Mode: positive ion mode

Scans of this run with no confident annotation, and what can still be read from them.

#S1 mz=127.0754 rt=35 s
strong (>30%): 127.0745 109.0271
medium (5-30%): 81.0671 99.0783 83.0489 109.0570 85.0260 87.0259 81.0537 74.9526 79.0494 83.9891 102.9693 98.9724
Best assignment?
C7H11O2+; most likely C7H10O2 as [M+H]+. No structure assigned.

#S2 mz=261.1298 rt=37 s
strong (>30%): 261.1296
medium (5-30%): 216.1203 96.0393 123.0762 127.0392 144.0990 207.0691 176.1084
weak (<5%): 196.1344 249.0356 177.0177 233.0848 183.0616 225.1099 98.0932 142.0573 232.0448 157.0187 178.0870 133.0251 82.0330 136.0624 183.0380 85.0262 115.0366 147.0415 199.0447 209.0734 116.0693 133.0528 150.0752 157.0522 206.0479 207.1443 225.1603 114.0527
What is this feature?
Ion formula probably C10H22NaO6+. Another ion of the same compound would help confirm this.

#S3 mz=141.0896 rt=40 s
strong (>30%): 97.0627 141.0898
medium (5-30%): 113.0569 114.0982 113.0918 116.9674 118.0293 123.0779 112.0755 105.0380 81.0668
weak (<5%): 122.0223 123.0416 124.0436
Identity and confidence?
Precursor loses C2H4 to 113.0569. Low-mass fragments fit 112.0755 C6H10NO+.

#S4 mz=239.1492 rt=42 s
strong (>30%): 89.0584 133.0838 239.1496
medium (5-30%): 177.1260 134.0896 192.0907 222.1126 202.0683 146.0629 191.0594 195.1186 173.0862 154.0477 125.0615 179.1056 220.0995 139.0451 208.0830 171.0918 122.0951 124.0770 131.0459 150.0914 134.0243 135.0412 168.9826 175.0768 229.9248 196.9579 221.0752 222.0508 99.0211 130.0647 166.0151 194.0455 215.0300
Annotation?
The ion is C10H23O6+. A better scan would help confirm this.

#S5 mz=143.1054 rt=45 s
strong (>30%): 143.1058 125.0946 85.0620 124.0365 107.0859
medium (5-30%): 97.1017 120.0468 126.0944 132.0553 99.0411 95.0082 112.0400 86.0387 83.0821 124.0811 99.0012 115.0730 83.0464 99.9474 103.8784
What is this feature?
Precursor loses H2O to 125.0946.

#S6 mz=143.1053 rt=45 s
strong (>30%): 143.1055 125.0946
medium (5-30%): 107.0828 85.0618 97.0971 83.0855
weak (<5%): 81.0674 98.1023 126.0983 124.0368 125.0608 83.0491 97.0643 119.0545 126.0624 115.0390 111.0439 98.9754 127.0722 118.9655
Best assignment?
Precursor loses H2O to 125.0946, 2 H2O to 107.0828. Low-mass fragments fit 83.0855 C6H11+.

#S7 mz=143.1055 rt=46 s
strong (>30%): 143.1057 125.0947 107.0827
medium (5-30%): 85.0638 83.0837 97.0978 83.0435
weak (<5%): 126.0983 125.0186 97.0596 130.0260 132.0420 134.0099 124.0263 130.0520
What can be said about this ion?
Precursor loses H2O to 125.0947, C2H4O2 to 83.0837.

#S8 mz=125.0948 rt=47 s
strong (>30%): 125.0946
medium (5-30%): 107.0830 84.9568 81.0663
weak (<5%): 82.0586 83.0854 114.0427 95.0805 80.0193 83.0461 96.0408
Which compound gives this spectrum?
Precursor loses H2O to 107.0830. Low-mass fragments fit 83.0854 C6H11+.

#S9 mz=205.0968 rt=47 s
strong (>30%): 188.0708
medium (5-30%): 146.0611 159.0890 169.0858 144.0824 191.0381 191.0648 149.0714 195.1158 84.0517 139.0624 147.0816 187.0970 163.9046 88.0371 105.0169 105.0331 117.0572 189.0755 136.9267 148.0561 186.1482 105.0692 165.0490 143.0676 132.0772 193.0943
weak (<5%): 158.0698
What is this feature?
C11H13N2O2+; most likely C11H12N2O2 as [M+H]+. No structure assigned.

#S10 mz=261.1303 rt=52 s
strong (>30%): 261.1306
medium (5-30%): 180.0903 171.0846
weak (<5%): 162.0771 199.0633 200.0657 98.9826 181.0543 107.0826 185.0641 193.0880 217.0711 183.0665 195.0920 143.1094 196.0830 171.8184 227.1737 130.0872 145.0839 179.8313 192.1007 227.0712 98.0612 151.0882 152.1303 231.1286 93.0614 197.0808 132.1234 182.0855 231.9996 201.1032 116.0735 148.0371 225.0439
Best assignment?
Ion formula probably C10H22NaO6+. Another ion of the same compound would help confirm this.

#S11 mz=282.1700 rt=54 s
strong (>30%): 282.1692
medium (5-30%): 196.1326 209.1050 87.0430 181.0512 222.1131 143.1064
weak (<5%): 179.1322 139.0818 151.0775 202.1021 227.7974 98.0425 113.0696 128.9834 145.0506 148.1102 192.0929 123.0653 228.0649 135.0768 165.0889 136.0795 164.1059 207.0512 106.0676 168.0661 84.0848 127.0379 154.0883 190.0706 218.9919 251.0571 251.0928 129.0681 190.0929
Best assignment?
Ion formula probably C15H24NO4+.

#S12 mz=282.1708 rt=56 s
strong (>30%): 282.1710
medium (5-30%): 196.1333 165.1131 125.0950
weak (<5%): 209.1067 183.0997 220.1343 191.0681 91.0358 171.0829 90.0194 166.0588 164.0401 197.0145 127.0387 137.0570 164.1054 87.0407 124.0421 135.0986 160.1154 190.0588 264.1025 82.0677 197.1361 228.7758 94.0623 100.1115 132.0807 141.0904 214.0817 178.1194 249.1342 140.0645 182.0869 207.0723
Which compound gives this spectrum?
Low-mass fragments fit 141.0904 C8H13O2+, 132.0807 C9H10N+, 127.0387 C6H7O3+, 100.1115 C6H14N+.

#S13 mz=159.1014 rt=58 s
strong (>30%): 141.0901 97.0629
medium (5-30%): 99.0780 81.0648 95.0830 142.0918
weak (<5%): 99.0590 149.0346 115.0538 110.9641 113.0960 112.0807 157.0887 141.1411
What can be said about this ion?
C8H15O3+; most likely C8H14O3 as [M+H]+. No structure assigned. A better scan would help confirm this.
Peak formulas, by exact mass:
  141.0901: C8H13O2+ (H2O lost)

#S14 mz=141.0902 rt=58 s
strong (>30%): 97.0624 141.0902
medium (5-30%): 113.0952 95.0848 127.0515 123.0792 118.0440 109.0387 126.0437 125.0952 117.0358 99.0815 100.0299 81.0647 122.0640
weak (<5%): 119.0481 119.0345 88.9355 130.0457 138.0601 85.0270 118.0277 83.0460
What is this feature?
Ion formula probably C8H13O2+. A better scan would help confirm this.

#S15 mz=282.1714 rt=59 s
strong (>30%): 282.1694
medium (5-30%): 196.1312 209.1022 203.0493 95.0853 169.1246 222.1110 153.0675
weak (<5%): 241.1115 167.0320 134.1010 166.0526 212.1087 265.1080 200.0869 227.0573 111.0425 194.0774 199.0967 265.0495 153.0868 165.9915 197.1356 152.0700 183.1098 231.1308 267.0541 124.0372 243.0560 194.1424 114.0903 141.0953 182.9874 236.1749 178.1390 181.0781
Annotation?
Low-mass fragments fit 152.0700 C8H10NO2+, 95.0853 C7H11+.

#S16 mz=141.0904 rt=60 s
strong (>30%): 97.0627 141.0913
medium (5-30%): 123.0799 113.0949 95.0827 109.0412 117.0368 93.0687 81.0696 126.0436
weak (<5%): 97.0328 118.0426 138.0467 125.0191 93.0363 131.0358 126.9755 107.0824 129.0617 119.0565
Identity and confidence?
The ion is C8H13O2+. A better scan would help confirm this.
